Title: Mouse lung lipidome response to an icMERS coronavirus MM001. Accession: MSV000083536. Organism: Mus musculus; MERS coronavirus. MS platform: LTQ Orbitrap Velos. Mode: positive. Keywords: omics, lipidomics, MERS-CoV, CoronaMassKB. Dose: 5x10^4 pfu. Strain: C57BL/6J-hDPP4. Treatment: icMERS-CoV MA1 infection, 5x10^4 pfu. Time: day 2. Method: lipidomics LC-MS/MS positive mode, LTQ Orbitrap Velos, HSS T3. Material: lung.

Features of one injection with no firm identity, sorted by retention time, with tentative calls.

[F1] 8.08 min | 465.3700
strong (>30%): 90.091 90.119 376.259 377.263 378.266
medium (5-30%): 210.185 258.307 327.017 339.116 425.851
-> By mass alone: 90.091 C4H12NO+.

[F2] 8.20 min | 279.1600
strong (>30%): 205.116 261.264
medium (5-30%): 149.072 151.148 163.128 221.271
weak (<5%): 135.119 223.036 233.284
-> Ion formula C16H23O4+; adduct and structure open. A better scan would help confirm this. Some main peaks are unassigned, so the spectrum may be mixed.

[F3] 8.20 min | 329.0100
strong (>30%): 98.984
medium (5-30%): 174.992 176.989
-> Formula candidates: C11H10ClN4O4S+ (score 0.14, explains 84%).

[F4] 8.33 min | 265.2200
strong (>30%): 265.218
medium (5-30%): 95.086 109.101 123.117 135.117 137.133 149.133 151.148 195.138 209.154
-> Unassigned.

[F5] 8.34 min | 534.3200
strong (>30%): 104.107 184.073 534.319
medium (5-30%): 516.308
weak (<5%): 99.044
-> Probably PC 18:2, C26H48NO8P, as [M+H]+.
Annotated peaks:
- 99.044 C5H7O2+
- 104.107 C5H14NO+
- 184.073 C5H15NO4P+
- 516.308 C26H47NO7P+ loss of H2O
- 534.319 C26H49NO8P+ precursor

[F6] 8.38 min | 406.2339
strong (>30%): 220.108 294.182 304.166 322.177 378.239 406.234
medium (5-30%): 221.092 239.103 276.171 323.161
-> Losses from the precursor: CO to 378.239. Formula candidates: C21H32N3O5+ (score 0.74, explains 98%). Top candidate: [M+H]+ of C21H31N3O5. Under C21H32N3O5+: fragment formulas: 378.239 C20H32N3O4+, 323.161 C16H23N2O5+, 322.177 C16H24N3O4+, 304.166 C16H22N3O3+, 294.182 C15H24N3O3+, 276.171 C15H22N3O2+, 239.103 C11H15N2O4+, 221.092 C11H13N2O3+, 220.108 C11H14N3O2+.

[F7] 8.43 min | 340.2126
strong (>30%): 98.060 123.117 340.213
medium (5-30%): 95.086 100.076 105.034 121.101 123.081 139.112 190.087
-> Formula candidates: C18H30NO5+ (score 0.69, explains 85%). Under C18H30NO5+: main product ions: 139.112 C9H15O+, 123.117 C9H15+, 123.081 C8H11O+, 121.101 C9H13+, 105.034 C7H5O+, 100.076 C5H10NO+, 98.060 C5H8NO+, 95.086 C7H11+.

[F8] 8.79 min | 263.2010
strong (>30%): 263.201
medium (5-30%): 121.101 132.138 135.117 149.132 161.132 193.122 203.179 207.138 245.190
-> Ion formula C17H27O2+; adduct and structure open.
Annotated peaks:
- 121.101 C9H13+
- 135.117 C10H15+
- 149.132 C11H17+
- 161.132 C12H17+
- 193.122 C12H17O2+ loss of C5H10
- 203.179 C15H23+ loss of C2H4O2
- 207.138 C13H19O2+ loss of C4H8
- 245.190 C17H25O+ loss of H2O
- 263.201 C17H27O2+ precursor

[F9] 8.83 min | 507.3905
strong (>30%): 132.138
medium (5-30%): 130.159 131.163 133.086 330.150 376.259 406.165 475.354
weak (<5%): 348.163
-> By mass alone: 132.138 C7H18NO+, 130.159 C8H20N+. Formula candidates: C28H51N4O4+ (score 0.09, explains 62%).

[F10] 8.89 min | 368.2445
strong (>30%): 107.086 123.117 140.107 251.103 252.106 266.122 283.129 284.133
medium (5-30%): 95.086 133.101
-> By mass alone: 133.101 C10H13+, 123.117 C9H15+, 107.086 C8H11+, 95.086 C7H11+.

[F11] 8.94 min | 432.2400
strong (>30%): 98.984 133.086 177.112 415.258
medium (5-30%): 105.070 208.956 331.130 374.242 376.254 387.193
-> By mass alone: 105.070 C8H9+.

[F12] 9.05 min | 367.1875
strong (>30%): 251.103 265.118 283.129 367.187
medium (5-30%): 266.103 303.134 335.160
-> Losses from the precursor: CH4O to 335.160. Formula candidates: C18H27N2O6+ (score 0.18, explains 97%).

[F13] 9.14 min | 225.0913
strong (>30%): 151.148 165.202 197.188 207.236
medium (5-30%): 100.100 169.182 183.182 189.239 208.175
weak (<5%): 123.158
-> Ion formula C15H13O2+; adduct and structure open. A better scan would help confirm this. Some main peaks are unassigned, so the spectrum may be mixed.

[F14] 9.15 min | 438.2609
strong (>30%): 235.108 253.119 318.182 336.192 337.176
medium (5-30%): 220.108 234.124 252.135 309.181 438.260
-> C22H36N3O6+; most likely C22H35N3O6 as [M+H]+. No structure assigned. Likely class: Carboxylic acids and derivatives.
Annotated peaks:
- 220.108 C11H14N3O2+
- 234.124 C12H16N3O2+
- 235.108 C12H15N2O3+
- 252.135 C12H18N3O3+
- 253.119 C12H17N2O4+
- 309.181 C16H25N2O4+
- 318.182 C17H24N3O3+
- 336.192 C17H26N3O4+
- 337.176 C17H25N2O5+
- 438.260 C22H36N3O6+ precursor

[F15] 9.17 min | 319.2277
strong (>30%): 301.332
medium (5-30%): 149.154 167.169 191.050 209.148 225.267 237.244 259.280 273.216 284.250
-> Ion formula C20H31O3+; adduct and structure open. A better scan would help confirm this. Some main peaks are unassigned, so the spectrum may be mixed.
